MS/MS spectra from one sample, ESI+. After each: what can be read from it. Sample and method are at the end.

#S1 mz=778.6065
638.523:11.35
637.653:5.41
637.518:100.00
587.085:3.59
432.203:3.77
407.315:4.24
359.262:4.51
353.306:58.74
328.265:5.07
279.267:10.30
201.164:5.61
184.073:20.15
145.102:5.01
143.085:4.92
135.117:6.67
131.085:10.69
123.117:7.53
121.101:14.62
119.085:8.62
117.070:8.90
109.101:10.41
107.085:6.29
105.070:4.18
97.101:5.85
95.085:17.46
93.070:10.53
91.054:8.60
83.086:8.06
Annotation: Low-mass fragments fit 131.085 C10H11+, 123.117 C9H15+, 121.101 C9H13+, 119.085 C9H11+, 117.070 C9H9+, 109.101 C8H13+, 107.085 C8H11+, 97.101 C7H13+, 95.085 C7H11+, 93.070 C7H9+, 91.054 C7H7+, 83.086 C6H11+. The spectrum may be mixed. tR 11.3 min. Energy setting: 30.

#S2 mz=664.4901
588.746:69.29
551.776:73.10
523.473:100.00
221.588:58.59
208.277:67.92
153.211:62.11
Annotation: Ion formula probably C35H71NO8P+. Much of the strong signal is not assigned to this ion. tR 11.3 min. Energy setting: 30.

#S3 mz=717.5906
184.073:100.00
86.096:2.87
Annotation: Probably SM 35:1;O2, C40H81N2O6P, as [M+H]+. Estimated probability 0.84. tR 11.3 min. Energy setting: 30.
Peak assignments: 184.073: C5H15NO4P+

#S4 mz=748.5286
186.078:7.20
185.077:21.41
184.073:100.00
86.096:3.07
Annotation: Ion formula probably C43H75NO7P+. The spectrum may be mixed. tR 11.3 min. Energy setting: 30.
Peak assignments: 184.073: C5H15NO4P+

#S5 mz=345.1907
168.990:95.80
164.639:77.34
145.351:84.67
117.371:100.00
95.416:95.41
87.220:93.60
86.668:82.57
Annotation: Ion formula probably C17H29O7+. Another ion of the same compound would help confirm this. Much of the strong signal is not assigned to this ion. tR 11.3 min. Energy setting: 30.

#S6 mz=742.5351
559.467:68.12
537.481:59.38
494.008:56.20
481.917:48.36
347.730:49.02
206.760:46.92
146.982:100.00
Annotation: The ion is C39H78NNaO8P+. Another ion of the same compound would help confirm this. tR 11.4 min. Energy setting: 30.

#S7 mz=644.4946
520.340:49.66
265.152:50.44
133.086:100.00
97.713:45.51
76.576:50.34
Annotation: Ion formula probably C32H70NO11+. Likely class: Organooxygen compounds. This scan alone may not settle the call. Estimated probability 0.86. tR 11.4 min. Energy setting: 30.
Peak assignments: 133.086: C6H13O3+

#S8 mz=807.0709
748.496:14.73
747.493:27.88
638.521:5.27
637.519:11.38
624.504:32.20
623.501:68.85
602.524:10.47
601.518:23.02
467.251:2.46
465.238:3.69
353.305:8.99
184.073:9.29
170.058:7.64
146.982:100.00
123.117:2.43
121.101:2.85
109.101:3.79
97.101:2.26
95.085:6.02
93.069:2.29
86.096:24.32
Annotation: Low-mass fragments fit 95.085 C7H11+, 86.096 C5H12N+. The spectrum may be mixed. tR 11.4 min. Energy setting: 30.

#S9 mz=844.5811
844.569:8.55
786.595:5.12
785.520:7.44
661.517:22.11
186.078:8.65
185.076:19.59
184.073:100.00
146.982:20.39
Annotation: The ion is C47H84NNaO8P+. Likely class: Glycerophospholipids. This scan alone may not settle the call. Estimated probability 0.95. The spectrum may be mixed. tR 11.4 min. Energy setting: 30.
Peak assignments: 146.982: C2H5NaO4P+

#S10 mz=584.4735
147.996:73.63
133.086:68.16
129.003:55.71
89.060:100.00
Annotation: Ion C30H66NO9+, likely [M+NH4]+ of C30H62O9; structure open. Estimated probability 0.71. tR 11.5 min. Energy setting: 30.
Peak assignments: 133.086: C6H13O3+; 129.003: CH5O7+; 89.060: C4H9O2+
Possible structures for C30H62O9 [M+NH4]+ (probability): CCCCCCCCCCCCCCOCCOCCOCCOCCOCCOCCOCCOCCO 0.26; something else 0.74

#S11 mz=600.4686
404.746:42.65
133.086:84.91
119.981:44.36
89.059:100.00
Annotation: [M+NH4]+ of C30H62O10; probably Polidocanol, CCCCCCCCCCCCOCCOCCOCCOCCOCCOCCOCCOCCOCCO or a near isomer. This scan alone may not settle the call. Estimated probability 0.84. tR 11.5 min. Energy setting: 30.
Peak assignments: 133.086: C6H13O3+; 89.059: C4H9O2+
Possible structures for C30H62O10 [M+NH4]+ (probability): Polidocanol, CCCCCCCCCCCCOCCOCCOCCOCCOCCOCCOCCOCCOCCO 0.39; CCCCCCOCCOCCOCCOCCOCCOCCOCCOCCOCCOCCCCCC 0.08; CCCCCCCOCCOCCOCCOCCOCCOCCOCCOCCOCCOCCCCC 0.08; CCCCCCCCOCCOCCOCCOCCOCCOCCOCCOCCOCCOCCCC 0.03; something else 0.42

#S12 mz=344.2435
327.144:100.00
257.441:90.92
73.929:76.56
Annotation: Ion formula probably C18H34NO5+. This scan alone may not settle the call. Much of the strong signal is not assigned to this ion. The spectrum may be mixed. tR 11.5 min. Energy setting: 30.

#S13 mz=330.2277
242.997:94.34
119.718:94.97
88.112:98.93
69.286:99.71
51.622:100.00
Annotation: Ion formula probably C17H32NO5+. This scan alone may not settle the call. Much of the strong signal is not assigned to this ion. The spectrum may be mixed. tR 11.5 min. Energy setting: 30.

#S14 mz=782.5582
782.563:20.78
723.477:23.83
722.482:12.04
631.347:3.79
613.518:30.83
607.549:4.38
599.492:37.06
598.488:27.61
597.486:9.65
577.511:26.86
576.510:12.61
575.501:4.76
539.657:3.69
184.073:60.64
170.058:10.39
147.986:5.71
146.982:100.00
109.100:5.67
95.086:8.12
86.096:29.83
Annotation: Low-mass fragments fit 95.086 C7H11+, 86.096 C5H12N+. tR 11.6 min. Energy setting: 30.

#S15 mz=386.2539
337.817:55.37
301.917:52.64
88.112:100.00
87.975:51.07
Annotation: Ion formula probably C20H36NO6+. This scan alone may not settle the call. Much of the strong signal is not assigned to this ion. The spectrum may be mixed. tR 11.6 min. Energy setting: 30.

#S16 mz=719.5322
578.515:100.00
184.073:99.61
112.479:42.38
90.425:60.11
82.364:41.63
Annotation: Ion formula probably C38H76N2O8P+. Another ion of the same compound would help confirm this. Estimated probability 0.80. tR 11.6 min. Energy setting: 30.
Peak assignments: 578.515: C36H68NO4+ (C2H8NO4P lost); 184.073: C5H15NO4P+

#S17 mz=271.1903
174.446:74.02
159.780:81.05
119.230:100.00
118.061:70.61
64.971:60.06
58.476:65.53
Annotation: Ion formula probably C15H27O4+. Another ion of the same compound would help confirm this. Much of the strong signal is not assigned to this ion. The spectrum may be mixed. tR 11.6 min. Energy setting: 30.

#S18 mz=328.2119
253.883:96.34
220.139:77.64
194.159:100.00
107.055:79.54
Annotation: Ion formula probably C17H30NO5+. Another ion of the same compound would help confirm this. Much of the strong signal is not assigned to this ion. The spectrum may be mixed. tR 11.6 min. Energy setting: 30.

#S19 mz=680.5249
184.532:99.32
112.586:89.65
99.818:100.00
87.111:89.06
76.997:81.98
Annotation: Ion formula probably C43H70NO5+. This scan alone may not settle the call. Much of the strong signal is not assigned to this ion. tR 11.6 min. Energy setting: 30.

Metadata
Instrument: Thermo Orbitrap ID-X Tribrid
Run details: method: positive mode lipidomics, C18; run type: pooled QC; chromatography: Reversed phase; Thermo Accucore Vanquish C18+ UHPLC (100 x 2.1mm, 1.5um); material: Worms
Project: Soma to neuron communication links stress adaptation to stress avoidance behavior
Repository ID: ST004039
